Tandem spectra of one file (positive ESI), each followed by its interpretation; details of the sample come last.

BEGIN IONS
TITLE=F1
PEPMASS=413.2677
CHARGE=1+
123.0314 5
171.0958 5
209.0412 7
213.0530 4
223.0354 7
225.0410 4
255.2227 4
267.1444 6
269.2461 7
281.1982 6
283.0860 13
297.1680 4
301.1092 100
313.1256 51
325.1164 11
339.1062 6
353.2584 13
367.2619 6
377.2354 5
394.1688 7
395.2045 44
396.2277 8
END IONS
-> Ion formula probably C24H38NaO4+. A better scan would help confirm this. Retention time: 935 s.

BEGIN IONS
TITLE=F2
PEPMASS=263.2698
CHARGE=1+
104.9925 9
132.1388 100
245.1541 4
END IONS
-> Ion formula probably C14H35N2O2+. Estimated probability 0.74. Retention time: 942 s.
Assigned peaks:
132.1388 C7H18NO+

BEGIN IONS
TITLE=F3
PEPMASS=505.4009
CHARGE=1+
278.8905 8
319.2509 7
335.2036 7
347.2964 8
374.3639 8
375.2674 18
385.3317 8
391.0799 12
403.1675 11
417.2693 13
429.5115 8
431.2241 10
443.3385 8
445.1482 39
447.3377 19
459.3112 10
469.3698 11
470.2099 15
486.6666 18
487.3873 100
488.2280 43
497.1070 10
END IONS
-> Ion formula probably C30H53N2O4+. A better scan would help confirm this. Retention time: 945 s.

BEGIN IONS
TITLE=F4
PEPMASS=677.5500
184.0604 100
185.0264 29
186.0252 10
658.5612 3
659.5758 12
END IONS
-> Ion formula probably C37H76N2O6P+. What was isolated is the M+2 isotope of that ion. Retention time: 955 s.

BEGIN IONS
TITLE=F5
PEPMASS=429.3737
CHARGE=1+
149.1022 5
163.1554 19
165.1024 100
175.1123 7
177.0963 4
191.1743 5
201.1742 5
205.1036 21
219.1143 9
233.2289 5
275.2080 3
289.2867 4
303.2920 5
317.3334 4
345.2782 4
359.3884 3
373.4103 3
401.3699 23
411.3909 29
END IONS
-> The ion is C29H49O2+. A better scan would help confirm this. Some main peaks are unassigned, so the spectrum may be mixed. Retention time: 962 s.

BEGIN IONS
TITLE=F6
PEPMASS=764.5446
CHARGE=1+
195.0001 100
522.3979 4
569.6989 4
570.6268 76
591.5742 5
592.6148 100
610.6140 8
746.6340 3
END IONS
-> Ion formula probably C40H79NO10P+. A better scan would help confirm this. Some main peaks are unassigned, so the spectrum may be mixed. Retention time: 962 s.

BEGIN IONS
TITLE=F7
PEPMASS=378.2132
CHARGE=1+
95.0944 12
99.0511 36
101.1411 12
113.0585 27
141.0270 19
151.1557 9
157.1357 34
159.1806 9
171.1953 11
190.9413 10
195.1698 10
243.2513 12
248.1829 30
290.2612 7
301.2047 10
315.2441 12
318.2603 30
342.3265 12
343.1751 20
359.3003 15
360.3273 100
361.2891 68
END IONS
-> Ion formula probably C17H32NO8+. A better scan would help confirm this. Retention time: 966 s.

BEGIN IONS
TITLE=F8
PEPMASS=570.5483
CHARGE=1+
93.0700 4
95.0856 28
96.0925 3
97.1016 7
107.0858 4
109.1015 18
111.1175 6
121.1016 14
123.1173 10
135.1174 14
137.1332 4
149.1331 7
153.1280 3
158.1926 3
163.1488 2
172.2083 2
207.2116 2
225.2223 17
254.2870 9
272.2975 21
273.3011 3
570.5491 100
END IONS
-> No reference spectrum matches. Formula: undetermined. Low-mass fragments fit 163.1488 C12H19+, 153.1280 C10H17O+, 149.1331 C11H17+, 137.1332 C10H17+, 135.1174 C10H15+, 123.1173 C9H15+, 121.1016 C9H13+, 111.1175 C8H15+, 109.1015 C8H13+, 107.0858 C8H11+, 97.1016 C7H13+, 95.0856 C7H11+, 93.0700 C7H9+. Retention time: 968 s.

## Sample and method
Instrument: LTQ Velos ETD
Study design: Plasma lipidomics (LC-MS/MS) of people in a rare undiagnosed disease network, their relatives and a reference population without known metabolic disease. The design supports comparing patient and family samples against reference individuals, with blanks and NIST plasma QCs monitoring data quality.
Run type: pooled QC
Method: LC-MS/MS lipidomics positive mode
Title: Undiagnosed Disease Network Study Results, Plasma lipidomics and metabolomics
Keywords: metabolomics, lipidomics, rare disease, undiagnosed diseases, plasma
